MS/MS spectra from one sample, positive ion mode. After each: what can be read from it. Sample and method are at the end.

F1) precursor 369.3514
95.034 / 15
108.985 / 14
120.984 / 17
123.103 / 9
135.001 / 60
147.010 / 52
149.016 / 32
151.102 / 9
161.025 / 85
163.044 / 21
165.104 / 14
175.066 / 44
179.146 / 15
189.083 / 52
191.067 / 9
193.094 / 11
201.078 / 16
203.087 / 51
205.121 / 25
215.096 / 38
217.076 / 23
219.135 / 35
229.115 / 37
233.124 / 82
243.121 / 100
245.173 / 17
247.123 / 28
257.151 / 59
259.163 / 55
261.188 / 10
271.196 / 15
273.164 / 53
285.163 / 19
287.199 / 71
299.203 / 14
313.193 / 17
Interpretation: The ion is C27H45+. This scan alone may not settle the call. Some main peaks are unassigned, so the spectrum may be mixed. Observed at 1540 s.

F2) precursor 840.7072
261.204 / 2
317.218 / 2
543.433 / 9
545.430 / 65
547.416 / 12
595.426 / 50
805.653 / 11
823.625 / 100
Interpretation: Tentative composition C53H94NO6+. Some main peaks are unassigned, so the spectrum may be mixed. Observed at 1542 s.

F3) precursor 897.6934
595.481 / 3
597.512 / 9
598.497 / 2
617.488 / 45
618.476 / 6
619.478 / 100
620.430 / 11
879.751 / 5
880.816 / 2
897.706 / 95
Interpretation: The ion is C57H94NaO6+. This scan alone may not settle the call. Observed at 1548 s.

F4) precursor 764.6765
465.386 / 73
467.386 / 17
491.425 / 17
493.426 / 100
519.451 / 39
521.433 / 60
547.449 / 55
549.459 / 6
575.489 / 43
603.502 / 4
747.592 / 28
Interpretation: The ion is C47H90NO6+. Some main peaks are unassigned, so the spectrum may be mixed. Observed at 1548 s.

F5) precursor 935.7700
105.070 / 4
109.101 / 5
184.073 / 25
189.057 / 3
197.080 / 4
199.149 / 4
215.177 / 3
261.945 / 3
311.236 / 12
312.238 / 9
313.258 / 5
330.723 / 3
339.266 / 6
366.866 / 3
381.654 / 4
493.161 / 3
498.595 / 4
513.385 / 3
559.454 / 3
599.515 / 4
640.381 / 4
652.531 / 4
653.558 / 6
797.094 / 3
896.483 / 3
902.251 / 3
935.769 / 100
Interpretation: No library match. Formula: undetermined. By mass alone: 109.101 C8H13+, 105.070 C8H9+. Observed at 1549 s.

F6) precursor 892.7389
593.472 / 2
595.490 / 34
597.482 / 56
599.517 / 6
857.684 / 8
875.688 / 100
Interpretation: Tentative composition C57H98NO6+. Some main peaks are unassigned, so the spectrum may be mixed. Observed at 1551 s.

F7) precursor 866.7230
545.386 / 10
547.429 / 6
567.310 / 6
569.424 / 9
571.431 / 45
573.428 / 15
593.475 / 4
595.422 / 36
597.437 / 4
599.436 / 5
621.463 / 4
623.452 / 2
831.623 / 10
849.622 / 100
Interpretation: Tentative composition C55H96NO6+. Some main peaks are unassigned, so the spectrum may be mixed. Observed at 1551 s.

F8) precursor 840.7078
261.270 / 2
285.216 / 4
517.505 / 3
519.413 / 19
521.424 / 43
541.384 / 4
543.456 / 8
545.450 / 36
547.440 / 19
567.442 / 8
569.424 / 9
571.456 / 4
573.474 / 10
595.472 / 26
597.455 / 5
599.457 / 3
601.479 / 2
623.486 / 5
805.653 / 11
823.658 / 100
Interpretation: Tentative composition C53H94NO6+. Some main peaks are unassigned, so the spectrum may be mixed. Observed at 1552 s.

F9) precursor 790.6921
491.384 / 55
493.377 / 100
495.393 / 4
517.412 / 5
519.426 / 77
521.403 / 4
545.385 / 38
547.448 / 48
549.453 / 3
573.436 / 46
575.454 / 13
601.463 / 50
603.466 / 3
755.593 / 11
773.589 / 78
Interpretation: Tentative composition C49H92NO6+. Some main peaks are unassigned, so the spectrum may be mixed. Observed at 1554 s.

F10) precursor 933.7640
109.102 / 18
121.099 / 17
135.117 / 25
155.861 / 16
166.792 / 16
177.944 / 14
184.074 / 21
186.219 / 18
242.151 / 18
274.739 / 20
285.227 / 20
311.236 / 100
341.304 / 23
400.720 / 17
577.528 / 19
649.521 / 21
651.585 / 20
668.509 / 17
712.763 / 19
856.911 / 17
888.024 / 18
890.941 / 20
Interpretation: Tentative composition C59H101N2O6+. This ion alone may not settle the call. Estimated probability 0.80. Observed at 1554 s.

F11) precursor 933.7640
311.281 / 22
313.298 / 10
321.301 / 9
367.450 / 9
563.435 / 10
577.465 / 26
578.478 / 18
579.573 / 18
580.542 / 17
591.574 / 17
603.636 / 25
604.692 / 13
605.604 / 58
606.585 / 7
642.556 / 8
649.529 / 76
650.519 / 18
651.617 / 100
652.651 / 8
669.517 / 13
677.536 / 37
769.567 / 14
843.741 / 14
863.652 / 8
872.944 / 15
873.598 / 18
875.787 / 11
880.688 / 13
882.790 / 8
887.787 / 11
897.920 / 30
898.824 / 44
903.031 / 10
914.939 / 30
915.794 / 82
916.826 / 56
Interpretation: Tentative composition C59H101N2O6+. This ion alone may not settle the call. Observed at 1554 s.

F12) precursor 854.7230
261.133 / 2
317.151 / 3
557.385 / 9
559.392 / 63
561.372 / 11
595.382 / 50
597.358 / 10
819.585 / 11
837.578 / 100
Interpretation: The ion is C54H96NO6+. This scan alone may not settle the call. Some main peaks are unassigned, so the spectrum may be mixed. Observed at 1559 s.

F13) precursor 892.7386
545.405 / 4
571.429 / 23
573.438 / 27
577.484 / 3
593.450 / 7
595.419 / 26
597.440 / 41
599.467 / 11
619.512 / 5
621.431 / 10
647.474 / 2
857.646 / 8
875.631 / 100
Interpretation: Tentative composition C57H98NO6+. Observed at 1561 s.

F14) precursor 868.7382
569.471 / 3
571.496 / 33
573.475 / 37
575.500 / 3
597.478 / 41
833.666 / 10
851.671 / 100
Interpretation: Tentative composition C55H98NO6+. This scan alone may not settle the call. Estimated probability 0.82. Observed at 1567 s.

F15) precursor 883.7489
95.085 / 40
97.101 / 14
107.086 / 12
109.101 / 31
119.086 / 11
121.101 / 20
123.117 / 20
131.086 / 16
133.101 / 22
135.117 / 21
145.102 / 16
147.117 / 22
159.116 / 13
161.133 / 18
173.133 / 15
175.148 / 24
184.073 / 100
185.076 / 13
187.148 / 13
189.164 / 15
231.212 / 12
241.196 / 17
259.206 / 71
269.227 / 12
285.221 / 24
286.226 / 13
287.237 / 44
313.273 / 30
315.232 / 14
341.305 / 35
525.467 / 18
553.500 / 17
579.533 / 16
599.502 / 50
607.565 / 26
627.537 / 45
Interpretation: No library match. Formula: undetermined. By mass alone: 161.133 C12H17+, 147.117 C11H15+, 135.117 C10H15+, 133.101 C10H13+, 123.117 C9H15+, 121.101 C9H13+, 109.101 C8H13+, 95.085 C7H11+. Observed at 1567 s.

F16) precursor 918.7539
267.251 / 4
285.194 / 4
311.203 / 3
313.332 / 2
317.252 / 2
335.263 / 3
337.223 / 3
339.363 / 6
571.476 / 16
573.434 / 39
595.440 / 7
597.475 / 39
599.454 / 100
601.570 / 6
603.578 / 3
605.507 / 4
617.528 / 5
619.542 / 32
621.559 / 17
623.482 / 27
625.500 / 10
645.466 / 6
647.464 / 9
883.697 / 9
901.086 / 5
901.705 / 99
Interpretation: The ion is C59H100NO6+. Observed at 1573 s.

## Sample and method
Organism or sample type: Homo sapiens
Instrument: LTQ Velos ETD
Method: LC-MS/MS lipidomics positive mode
Material: blood plasma
Clinical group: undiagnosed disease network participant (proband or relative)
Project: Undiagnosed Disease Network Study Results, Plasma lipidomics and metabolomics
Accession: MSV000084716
